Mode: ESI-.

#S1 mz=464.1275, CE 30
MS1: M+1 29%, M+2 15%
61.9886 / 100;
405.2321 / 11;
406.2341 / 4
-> Formula candidates: C14H26NO16- (score 0.18, explains 57%). tR 6.3 min.

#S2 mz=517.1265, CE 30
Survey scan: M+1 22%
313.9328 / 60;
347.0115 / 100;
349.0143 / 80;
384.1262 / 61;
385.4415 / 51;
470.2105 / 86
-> Tentatively Fluzoparib, O=C(c1cc(Cc2n[nH]c(=O)c3ccccc23)ccc1F)N1CCn2nc(C(F)(F)F)nc2C1 (C22H16F4N6O2, [M+HCOO]-). tR 6.3 min.

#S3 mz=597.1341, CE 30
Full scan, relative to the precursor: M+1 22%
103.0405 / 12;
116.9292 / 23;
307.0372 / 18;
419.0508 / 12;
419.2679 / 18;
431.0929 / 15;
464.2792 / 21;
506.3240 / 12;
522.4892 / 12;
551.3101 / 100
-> Best ion formula, uncertain: C34H26ClO8-. This ion alone may not settle the call. Some main peaks are unassigned, so the spectrum may be mixed. tR 6.3 min.

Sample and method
Source: Acinetobacter johnsonii
Mass spectrometer: Thermo Orbitrap Exploris 120
This injection: method: negative ion mode; group: psychrophile; material: sterilized milk culture; strain: isolate F22; treatment: psychrophilic isolate inoculated, 6.5 C for 10 days; chromatography: Reversed phase; ACQUITY UPLC HSS T3 (150 x 2.1mm,1.8um)
Study: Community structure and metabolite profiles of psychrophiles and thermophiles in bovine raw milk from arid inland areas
